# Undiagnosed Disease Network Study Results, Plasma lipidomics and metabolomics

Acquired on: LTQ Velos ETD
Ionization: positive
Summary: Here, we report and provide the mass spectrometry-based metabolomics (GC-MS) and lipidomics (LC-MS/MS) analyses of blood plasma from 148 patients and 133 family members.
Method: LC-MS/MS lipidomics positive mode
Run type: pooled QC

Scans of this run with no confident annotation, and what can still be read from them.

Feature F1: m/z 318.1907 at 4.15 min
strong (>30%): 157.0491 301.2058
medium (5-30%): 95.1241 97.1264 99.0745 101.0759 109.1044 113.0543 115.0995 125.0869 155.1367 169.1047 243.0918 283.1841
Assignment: Ion formula C15H28NO6+; adduct and structure open. This scan alone may not settle the call. Some main peaks are unassigned, so the spectrum may be mixed.

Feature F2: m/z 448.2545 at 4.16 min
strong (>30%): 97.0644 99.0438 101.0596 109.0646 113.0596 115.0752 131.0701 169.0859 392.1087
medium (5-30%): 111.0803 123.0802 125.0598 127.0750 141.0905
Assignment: Fragment formulas: 169.0859 C9H13O3+, 115.0752 C6H11O2+, 99.0438 C5H7O2+, 97.0644 C6H9O+. Ion formula probably C21H38NO9+. Estimated probability 0.59.

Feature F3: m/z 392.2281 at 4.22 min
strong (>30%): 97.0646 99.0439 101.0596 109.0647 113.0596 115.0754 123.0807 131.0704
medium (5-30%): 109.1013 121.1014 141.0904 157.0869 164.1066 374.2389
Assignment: Ion formula probably C18H34NO8+. Estimated probability 0.64.

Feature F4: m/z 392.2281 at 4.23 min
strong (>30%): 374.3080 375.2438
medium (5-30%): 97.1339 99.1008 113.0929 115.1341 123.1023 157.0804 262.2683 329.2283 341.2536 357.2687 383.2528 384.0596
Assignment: Ion formula probably C18H34NO8+. This scan alone may not settle the call. Some main peaks are unassigned, so the spectrum may be mixed.

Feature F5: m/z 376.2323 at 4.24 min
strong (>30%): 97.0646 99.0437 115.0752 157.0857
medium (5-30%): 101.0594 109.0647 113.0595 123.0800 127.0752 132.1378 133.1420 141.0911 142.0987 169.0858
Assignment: Low-mass fragments fit 157.0857 C8H13O3+, 115.0752 C6H11O2+, 113.0595 C6H9O2+, 99.0437 C5H7O2+, 97.0646 C6H9O+. Formula candidates: C18H34NO7+ (score 0.83, explains 96%). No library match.

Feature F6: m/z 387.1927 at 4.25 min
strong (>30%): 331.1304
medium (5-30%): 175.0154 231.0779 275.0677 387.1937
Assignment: Precursor loses C4H8 to 331.1304. Formula candidates: C19H32O6P+ (score 0.50, explains 95%). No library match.

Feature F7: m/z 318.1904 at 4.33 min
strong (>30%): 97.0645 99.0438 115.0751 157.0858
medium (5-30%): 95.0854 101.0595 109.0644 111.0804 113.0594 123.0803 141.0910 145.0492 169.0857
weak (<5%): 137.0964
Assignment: Ion C15H28NO6+, likely [M+NH4]+ of C15H24O6; structure open. Estimated probability 0.87.
Ranked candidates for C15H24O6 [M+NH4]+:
  11% CC=COC1C(C2COC(C)(C)O2)OC2OC(C)(C)OC21
  89% not listed

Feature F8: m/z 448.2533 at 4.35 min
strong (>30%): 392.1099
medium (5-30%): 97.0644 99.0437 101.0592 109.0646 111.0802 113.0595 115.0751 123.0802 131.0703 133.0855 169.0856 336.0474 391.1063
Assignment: Low-mass fragments fit 133.0855 C6H13O3+, 131.0703 C6H11O3+, 115.0751 C6H11O2+, 113.0595 C6H9O2+, 109.0646 C7H9O+. No confident formula. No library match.

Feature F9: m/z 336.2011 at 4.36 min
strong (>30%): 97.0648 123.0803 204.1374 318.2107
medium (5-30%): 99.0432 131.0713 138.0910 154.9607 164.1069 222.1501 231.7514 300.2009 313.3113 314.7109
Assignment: Ion formula probably C15H30NO7+. This ion alone may not settle the call.

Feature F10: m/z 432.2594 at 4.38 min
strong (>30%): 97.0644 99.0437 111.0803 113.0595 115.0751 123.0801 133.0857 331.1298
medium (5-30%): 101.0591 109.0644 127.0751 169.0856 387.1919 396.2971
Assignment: Low-mass fragments fit 133.0857 C6H13O3+, 115.0751 C6H11O2+, 113.0595 C6H9O2+, 111.0803 C7H11O+, 99.0437 C5H7O2+. Formula candidates: C21H38NO8+ (score 0.22, explains 85%). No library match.

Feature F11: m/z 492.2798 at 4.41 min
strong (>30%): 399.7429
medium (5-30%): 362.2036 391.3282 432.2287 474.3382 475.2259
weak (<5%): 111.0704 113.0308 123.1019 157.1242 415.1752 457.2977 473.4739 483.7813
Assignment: Ion formula C23H42NO10+; adduct and structure open. This scan alone may not settle the call. Some main peaks are unassigned, so the spectrum may be mixed.

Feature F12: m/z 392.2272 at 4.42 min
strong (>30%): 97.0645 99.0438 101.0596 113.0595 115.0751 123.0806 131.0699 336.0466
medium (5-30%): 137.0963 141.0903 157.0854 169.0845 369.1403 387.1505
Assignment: Fragment formulas: 99.0438 C5H7O2+, 97.0645 C6H9O+. Ion formula probably C18H34NO8+. Estimated probability 0.64.

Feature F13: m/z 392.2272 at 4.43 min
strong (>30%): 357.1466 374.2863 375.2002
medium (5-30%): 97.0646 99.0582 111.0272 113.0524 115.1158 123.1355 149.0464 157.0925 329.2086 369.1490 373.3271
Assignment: Precursor loses NH3 to 375.2002. Low-mass fragments fit 97.0646 C6H9O+. No confident formula. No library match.

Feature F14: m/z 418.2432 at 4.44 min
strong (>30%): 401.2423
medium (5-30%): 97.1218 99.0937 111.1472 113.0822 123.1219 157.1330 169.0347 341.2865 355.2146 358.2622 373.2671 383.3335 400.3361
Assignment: Ion formula probably C20H36NO8+. This scan alone may not settle the call.

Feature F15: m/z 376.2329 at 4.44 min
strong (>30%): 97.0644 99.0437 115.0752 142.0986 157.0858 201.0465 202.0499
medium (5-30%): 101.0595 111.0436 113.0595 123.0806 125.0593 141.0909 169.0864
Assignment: Low-mass fragments fit 157.0858 C8H13O3+, 115.0752 C6H11O2+, 113.0595 C6H9O2+, 99.0437 C5H7O2+, 97.0644 C6H9O+. No confident formula. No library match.

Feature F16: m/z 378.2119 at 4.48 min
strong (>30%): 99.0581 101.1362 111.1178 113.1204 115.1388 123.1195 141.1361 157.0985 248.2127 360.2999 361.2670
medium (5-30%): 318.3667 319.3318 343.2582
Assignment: Ion formula probably C17H32NO8+. This scan alone may not settle the call. Some main peaks are unassigned, so the spectrum may be mixed.

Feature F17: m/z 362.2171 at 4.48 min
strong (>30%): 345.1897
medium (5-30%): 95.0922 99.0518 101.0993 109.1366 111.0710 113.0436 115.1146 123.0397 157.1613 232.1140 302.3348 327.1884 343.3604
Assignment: Ion formula C17H32NO7+; adduct and structure open. This scan alone may not settle the call.

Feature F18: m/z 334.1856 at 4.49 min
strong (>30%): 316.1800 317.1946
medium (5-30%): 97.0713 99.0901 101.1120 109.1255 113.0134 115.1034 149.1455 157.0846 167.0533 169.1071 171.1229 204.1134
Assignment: Ion formula C15H28NO7+; adduct and structure open. This scan alone may not settle the call. Some main peaks are unassigned, so the spectrum may be mixed.

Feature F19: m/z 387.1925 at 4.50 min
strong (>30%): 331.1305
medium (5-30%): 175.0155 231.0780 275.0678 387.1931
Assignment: Precursor loses C4H8 to 331.1305. Formula candidates: C19H32O6P+ (score 0.56, explains 100%); C24H28NaO3+ (score 0.09, explains 100%). If C19H32O6P+: fragment formulas: 331.1305 C15H24O6P+, 175.0155 C6H8O4P+. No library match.

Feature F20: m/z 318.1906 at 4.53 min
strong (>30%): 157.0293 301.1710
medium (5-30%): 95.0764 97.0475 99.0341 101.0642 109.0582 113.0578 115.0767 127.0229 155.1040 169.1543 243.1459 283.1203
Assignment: Ion formula C15H28NO6+; adduct and structure open. This scan alone may not settle the call. Some main peaks are unassigned, so the spectrum may be mixed.

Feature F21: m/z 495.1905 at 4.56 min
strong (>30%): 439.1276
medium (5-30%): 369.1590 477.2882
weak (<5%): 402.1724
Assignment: Precursor loses C4H8 to 439.1276. Formula candidates: C21H37O9P2+ (score 0.46, explains 70%). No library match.

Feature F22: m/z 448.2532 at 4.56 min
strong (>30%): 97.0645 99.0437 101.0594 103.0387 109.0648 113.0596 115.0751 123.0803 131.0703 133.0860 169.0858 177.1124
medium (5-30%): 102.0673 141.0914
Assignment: Assigned ions: 169.0858 C9H13O3+, 133.0860 C6H13O3+, 115.0751 C6H11O2+, 97.0645 C6H9O+. Ion formula probably C21H38NO9+. Estimated probability 0.59.

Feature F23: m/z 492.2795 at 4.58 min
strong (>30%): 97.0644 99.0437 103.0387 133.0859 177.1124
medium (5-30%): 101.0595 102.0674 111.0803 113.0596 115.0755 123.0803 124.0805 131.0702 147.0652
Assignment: Ion formula C23H42NO10+; adduct and structure open. This scan alone may not settle the call. Estimated probability 0.93.

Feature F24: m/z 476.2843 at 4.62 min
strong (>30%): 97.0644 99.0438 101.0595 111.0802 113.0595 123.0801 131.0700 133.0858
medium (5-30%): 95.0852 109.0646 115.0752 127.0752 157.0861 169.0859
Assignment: Peaks explained: 113.0595 C6H9O2+, 99.0438 C5H7O2+, 97.0644 C6H9O+. Ion formula probably C23H42NO9+. Estimated probability 0.75.

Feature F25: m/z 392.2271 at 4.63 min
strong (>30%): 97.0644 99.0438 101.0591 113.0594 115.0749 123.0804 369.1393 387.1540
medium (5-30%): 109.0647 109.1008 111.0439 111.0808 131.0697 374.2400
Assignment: Ion formula probably C18H34NO8+. Estimated probability 0.64.

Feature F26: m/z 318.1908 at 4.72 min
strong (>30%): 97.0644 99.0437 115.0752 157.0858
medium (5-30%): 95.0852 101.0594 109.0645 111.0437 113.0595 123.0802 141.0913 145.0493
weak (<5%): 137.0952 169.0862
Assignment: Main product ions: 157.0858 C8H13O3+, 115.0752 C6H11O2+, 113.0595 C6H9O2+, 101.0594 C5H9O2+, 99.0437 C5H7O2+, 97.0644 C6H9O+. Ion C15H28NO6+, likely [M+NH4]+ of C15H24O6; structure open. Estimated probability 0.88.
Ranked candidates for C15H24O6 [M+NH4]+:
  11% CC=COC1C(C2COC(C)(C)O2)OC2OC(C)(C)OC21
  89% not listed

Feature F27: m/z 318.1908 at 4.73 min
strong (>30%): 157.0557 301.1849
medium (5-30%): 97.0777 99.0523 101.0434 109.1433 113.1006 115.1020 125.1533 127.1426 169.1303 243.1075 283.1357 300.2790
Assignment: Ion formula C15H28NO6+; adduct and structure open. This scan alone may not settle the call. Some main peaks are unassigned, so the spectrum may be mixed.

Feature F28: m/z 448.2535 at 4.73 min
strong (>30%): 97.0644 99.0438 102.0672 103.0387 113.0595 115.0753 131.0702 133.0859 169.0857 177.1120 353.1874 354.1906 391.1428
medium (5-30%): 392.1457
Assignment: Low-mass fragments fit 133.0859 C6H13O3+, 115.0753 C6H11O2+, 103.0387 C4H7O3+, 99.0438 C5H7O2+, 97.0644 C6H9O+. No confident formula. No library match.

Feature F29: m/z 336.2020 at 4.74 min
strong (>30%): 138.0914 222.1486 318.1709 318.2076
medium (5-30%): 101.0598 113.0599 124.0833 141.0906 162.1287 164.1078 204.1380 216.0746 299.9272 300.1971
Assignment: Low-mass fragments fit 113.0599 C6H9O2+, 101.0598 C5H9O2+. No confident formula. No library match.
